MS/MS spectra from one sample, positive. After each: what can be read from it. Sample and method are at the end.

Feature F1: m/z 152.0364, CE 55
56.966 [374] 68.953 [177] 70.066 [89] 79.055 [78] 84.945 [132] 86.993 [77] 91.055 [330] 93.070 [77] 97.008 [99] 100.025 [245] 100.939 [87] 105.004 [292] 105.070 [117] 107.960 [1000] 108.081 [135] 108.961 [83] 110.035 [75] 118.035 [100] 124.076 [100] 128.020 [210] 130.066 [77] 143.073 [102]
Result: Low-mass fragments fit 70.066 C4H8N+. The spectrum may be mixed. RT = 5.0 min

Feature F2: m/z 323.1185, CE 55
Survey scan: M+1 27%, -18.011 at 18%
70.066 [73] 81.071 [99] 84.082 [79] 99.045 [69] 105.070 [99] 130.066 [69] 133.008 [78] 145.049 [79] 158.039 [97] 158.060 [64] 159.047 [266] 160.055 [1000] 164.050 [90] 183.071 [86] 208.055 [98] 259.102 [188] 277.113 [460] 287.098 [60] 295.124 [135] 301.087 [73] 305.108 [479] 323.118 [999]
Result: Losses from the precursor: H2O to 305.108, CO to 295.124, CH2O2 to 277.113. Low-mass fragments fit 158.060 C10H8NO+, 130.066 C9H8N+, 105.070 C8H9+, 99.045 C5H7O2+, 84.082 C5H10N+, 81.071 C6H9+, 70.066 C4H8N+. RT = 5.0 min

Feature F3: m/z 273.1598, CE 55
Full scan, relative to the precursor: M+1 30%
70.066 [239] [C4H8N+] 71.016 [144] 72.081 [292] [C4H10N+] 81.071 [230] [C6H9+] 86.097 [409] [C5H12N+] 88.022 [224] 91.055 [282] [C7H7+] 116.054 [141] 120.081 [142] [C8H10N+] 130.065 [1000] [C9H8N+] 144.081 [507] [C10H10N+] 146.060 [145] [C9H8NO+] 148.055 [143] 162.071 [177] 168.081 [997] [C12H10N+] 182.096 [217] [C13H12N+ (loss of C3H9NO2)] 196.112 [462] [C14H14N+ (loss of C2H7NO2)] 209.232 [160] 209.242 [170] 220.055 [188] 240.975 [142] 244.949 [442]
Result: Tentative composition C16H21N2O2+. Estimated probability 0.61. RT = 5.0 min.
Candidates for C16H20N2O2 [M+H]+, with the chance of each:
  CC(C)=CCc1cccc2[nH]cc(CC(N)C(=O)O)c12 (0.19)
  CCCC1NC(C(=O)OC)Cc2c1[nH]c1ccccc21 (0.03)
  other (0.78)

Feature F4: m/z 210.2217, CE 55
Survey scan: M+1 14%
56.966 [44] 69.071 [240] [C5H9+] 70.066 [1000] [C4H8N+] 72.045 [111] 83.086 [41] [C6H11+] 84.960 [27] 86.097 [513] [C5H12N+] 91.055 [26] 97.008 [27] 98.061 [596] 114.092 [189] 127.087 [32] 138.128 [234] [C9H16N+ (loss of C5H12)] 154.074 [90] 155.155 [31] 165.070 [28] 176.982 [44] 183.150 [131] 194.118 [40] 202.818 [36] 202.829 [68] 210.222 [250] [C14H28N+ (precursor)]
Result: Ion C14H28N+, likely [M+H]+ of C14H27N; structure open. Estimated probability 0.71. RT = 5.0 min

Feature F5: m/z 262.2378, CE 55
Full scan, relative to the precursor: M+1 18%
56.966 [101] 57.071 [182] [C4H9+] 67.881 [57] 67.905 [57] 70.066 [490] [C4H8N+] 71.086 [99] [C5H11+] 88.076 [688] [C4H10NO+] 91.055 [85] [C7H7+] 97.008 [61] 102.092 [439] [C5H12NO+] 105.070 [65] [C8H9+] 120.081 [131] 130.065 [56] 156.175 [62] [C10H22N+] 166.066 [87] 192.995 [59] 200.201 [1000] [C12H26NO+ (loss of C2H6O2)] 201.205 [81] 216.034 [237] 234.044 [111] 244.227 [70] 262.238 [202] [C14H32NO3+ (precursor)]
Result: Tentatively 2-[2-(2-hydroxyethoxy)ethyl-octylamino]ethanol, CCCCCCCCN(CCO)CCOCCO (C14H31NO3, [M+H]+). Class: Organonitrogen compounds. Estimated probability 0.67. RT = 5.0 min.
Candidates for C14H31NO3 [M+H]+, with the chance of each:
  2-[2-(2-hydroxyethoxy)ethyl-octylamino]ethanol, CCCCCCCCN(CCO)CCOCCO (0.67)
  other (0.33)

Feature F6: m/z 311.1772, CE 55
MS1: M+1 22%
70.066 [29] 72.082 [142] [C4H10N+] 73.029 [83] [C3H5O2+] 91.055 [55] [C7H7+] 103.055 [24] 107.050 [137] [C7H7O+] 114.043 [42] 119.049 [41] [C8H7O+] 120.081 [212] [C8H10N+] 130.065 [31] 136.076 [160] [C8H10NO+] 146.060 [25] 160.055 [41] 163.039 [30] 178.078 [343] [C14H10+•] 179.086 [1000] [C14H11+] 180.089 [70] 202.108 [25] 284.956 [21]
Result: Tentatively NCCCCNC(=O)OCC1c2ccccc2-c2ccccc21 (C19H22N2O2, [M+H]+). Class: Fluorenes. Estimated probability 0.61. RT = 5.0 min.
Candidates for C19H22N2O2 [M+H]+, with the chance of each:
  NCCCCNC(=O)OCC1c2ccccc2-c2ccccc21 (0.61)
  other (0.39)

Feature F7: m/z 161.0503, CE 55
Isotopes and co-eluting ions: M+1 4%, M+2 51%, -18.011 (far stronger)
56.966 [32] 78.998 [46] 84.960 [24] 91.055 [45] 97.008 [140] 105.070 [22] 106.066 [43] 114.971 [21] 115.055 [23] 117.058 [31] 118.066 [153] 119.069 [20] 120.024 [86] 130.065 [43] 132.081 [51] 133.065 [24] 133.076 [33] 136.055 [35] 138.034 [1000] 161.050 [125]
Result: No confident match or formula. RT = 5.1 min

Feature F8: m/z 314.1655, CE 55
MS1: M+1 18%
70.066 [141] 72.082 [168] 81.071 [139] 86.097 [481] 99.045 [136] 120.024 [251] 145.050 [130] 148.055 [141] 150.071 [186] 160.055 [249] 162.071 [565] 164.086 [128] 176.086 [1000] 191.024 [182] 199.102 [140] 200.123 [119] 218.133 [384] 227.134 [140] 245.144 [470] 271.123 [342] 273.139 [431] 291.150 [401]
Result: Low-mass fragments fit 99.045 C5H7O2+, 86.097 C5H12N+, 81.071 C6H9+, 72.082 C4H10N+, 70.066 C4H8N+. RT = 5.1 min

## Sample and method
Species: Bacteroides fragilis
MS platform: Thermo Q-Exactive HF
Study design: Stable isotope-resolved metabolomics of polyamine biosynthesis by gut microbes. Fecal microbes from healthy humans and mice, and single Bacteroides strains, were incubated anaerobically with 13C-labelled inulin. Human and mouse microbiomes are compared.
Sample: strain: ATCC 25285; method: Fmoc-derivatization-LC-HRMS; material: microbial cells; treatment: 13C-labelled inulin tracer; time: 24 h
Study: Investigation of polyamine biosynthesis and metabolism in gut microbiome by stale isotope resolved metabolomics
